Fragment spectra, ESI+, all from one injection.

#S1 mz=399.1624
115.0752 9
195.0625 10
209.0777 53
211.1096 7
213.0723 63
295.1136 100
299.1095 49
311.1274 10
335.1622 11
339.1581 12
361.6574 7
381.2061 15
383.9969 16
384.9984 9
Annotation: Fragments with one fitting formula: 115.0752 C6H11O2+. It comes off at 6.6 min.

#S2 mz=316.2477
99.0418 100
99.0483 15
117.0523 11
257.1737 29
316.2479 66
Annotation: Composition C17H34NO4+; not identified further. A better scan would help confirm this. It comes off at 6.8 min.

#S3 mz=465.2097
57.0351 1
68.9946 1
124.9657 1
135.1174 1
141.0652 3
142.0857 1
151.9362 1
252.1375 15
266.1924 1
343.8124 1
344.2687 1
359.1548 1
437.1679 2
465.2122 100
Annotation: Fragments with one fitting formula: 142.0857 C7H12NO2+, 141.0652 C6H9N2O2+. It comes off at 6.9 min.

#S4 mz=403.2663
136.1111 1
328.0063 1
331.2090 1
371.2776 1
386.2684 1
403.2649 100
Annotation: Composition C19H40NaO7+; not identified further. Another ion of the same compound would help confirm this. It comes off at 6.9 min.

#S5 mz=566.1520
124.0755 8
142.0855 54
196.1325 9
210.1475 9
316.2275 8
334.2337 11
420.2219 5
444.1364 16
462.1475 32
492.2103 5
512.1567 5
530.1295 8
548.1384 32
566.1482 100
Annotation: Candidate ion formulas, none certain: C20H35NNaO12P2+ 0.70; C21H35ClNNaO11P+ 0.09. If right, neutral C20H35NO12P2, [M+Na]+. Under C20H35NNaO12P2+: assigned ions: 548.1384 C20H33NNaO11P2+, 420.2219 C19H34NO9+, 334.2337 C18H33NNaO3+, 210.1475 C12H20NO2+, 196.1325 C11H18NO2+, 142.0855 C7H12NO2+, 124.0755 C7H10NO+. Neutral losses: 2 H2O to 530.1295. It comes off at 6.9 min.

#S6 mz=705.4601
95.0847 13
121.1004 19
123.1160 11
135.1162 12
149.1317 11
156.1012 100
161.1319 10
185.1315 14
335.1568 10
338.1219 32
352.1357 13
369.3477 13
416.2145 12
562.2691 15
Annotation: Fragments with one fitting formula: 161.1319 C12H17+, 156.1012 C8H14NO2+, 149.1317 C11H17+, 135.1162 C10H15+, 123.1160 C9H15+, 121.1004 C9H13+, 95.0847 C7H11+. It comes off at 7.1 min.

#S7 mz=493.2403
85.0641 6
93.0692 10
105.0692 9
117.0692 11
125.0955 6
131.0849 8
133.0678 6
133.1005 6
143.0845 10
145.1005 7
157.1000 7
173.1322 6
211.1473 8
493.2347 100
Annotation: Candidate ion formulas, none certain: C30H37O4S+ 0.23. Fragments with one fitting formula: 173.1322 C13H17+, 145.1005 C11H13+, 143.0845 C11H11+, 133.1005 C10H13+, 131.0849 C10H11+, 125.0955 C8H13O+, 117.0692 C9H9+, 105.0692 C8H9+, 93.0692 C7H9+, 85.0641 C5H9O+. It comes off at 7.7 min.

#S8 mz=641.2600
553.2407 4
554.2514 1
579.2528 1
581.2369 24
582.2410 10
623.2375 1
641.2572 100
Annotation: Likely formula C35H36N4O8 ([M+H]+, ion C35H37N4O8+). Likely class: Tetrapyrroles and derivatives. It comes off at 8.2 min.
Annotated peaks: 641.2572 precursor; 581.2369 C33H33N4O6+ (C2H4O2 lost); 554.2514 C34H36NO6+ (CHN3O2 lost); 553.2407 C32H33N4O5+ (C3H4O3 lost)

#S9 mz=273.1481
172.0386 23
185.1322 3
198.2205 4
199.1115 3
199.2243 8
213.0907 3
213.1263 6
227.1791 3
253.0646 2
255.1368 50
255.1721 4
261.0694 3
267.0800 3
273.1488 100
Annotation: Likely formula C17H20O3 ([M+H]+, ion C17H21O3+). A better scan would help confirm this. It comes off at 8.2 min.
Annotated peaks: 273.1488 precursor; 255.1368 C17H19O2+ (H2O lost); 213.1263 C15H17O+ (C2H4O2 lost); 213.0907 C14H13O2+ (C3H8O lost); 199.1115 C14H15O+ (C3H6O2 lost); 185.1322 C14H17+ (C3H4O3 lost)

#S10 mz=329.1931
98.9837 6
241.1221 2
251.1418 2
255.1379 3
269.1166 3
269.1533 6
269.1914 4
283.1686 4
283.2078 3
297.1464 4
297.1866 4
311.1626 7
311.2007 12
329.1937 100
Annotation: No confident match or formula. It comes off at 8.3 min.

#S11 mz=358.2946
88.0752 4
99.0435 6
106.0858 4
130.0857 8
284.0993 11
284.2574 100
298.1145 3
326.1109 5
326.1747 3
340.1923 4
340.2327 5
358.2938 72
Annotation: Ion formula probably C20H40NO4+. A better scan would help confirm this. It comes off at 8.7 min.
Annotated peaks: 358.2938 precursor; 284.2574 C17H34NO2+ (C3H6O2 lost); 130.0857 C6H12NO2+; 106.0858 C4H12NO2+; 99.0435 C5H7O2+; 88.0752 C4H10NO+

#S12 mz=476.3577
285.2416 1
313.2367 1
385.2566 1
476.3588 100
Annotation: Ion formula probably C25H50NO7+. A better scan would help confirm this. It comes off at 9.0 min.
Annotated peaks: 476.3588 precursor; 313.2367 C18H33O4+; 285.2416 C17H33O3+

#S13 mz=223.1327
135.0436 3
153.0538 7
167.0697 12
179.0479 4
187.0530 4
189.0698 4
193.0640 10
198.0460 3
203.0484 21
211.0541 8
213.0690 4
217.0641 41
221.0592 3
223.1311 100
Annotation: Composition C13H19O3+; not identified further. A better scan would help confirm this. It comes off at 9.1 min.

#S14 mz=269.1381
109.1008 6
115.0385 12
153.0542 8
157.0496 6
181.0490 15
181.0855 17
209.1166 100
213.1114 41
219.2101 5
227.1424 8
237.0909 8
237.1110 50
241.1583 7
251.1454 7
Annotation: Likely formula C14H20O5 ([M+H]+, ion C14H21O5+). It comes off at 9.1 min.
Annotated peaks: 237.1110 C13H17O4+ (CH4O lost); 213.1114 C11H17O4+ (C3H4O lost); 209.1166 C12H17O3+ (C2H4O2 lost); 181.0855 C10H13O3+ (C4H8O2 lost); 181.0490 C9H9O4+ (C5H12O lost); 157.0496 C7H9O4+; 153.0542 C8H9O3+; 115.0385 C5H7O3+; 109.1008 C8H13+

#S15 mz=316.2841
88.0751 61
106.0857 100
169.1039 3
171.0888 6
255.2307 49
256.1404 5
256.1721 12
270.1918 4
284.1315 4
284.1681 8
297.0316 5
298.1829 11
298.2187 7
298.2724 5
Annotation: Likely formula C18H37NO3 ([M+H]+, ion C18H38NO3+). It comes off at 9.5 min.
Annotated peaks: 298.2724 C18H36NO2+ (H2O lost); 255.2307 C16H31O2+ (C2H7NO lost); 106.0857 C4H12NO2+; 88.0751 C4H10NO+
Chance of each structure for C18H37NO3 [M+H]+: N,N-bis(2-hydroxyethyl)tetradecanamide, CCCCCCCCCCCCCC(=O)N(CCO)CCO, p=0.30; none of these, p=0.70

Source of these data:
Source given for the study: environmental samples
Mass spectrometer: LTQ Orbitrap Elite
This injection: extract: PPL solid-phase extraction; setting: pier ocean water; latitude and longitude as deposited: 32.58 N, 117.14 W; material: seawater or river water; method: LC-MS/MS positive mode, LTQ Orbitrap Elite; site: Imperial Beach
Title: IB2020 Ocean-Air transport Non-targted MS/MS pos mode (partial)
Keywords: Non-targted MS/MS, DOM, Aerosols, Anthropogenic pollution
